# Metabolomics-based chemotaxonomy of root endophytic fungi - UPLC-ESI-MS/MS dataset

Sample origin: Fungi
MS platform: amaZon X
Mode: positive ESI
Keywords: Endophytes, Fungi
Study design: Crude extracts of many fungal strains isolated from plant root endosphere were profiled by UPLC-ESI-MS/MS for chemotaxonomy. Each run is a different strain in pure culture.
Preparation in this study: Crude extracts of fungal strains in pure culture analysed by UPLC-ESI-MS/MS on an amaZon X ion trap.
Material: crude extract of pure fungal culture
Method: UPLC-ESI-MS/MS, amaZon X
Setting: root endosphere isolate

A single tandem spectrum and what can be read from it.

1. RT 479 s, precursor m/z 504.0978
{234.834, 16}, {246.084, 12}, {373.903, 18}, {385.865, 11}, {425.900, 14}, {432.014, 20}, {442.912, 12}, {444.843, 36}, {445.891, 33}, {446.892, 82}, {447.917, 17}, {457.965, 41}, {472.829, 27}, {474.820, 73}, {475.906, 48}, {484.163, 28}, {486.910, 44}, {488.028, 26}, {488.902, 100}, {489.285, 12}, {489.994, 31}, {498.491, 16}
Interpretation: Likely inorganic or metal-containing ion.
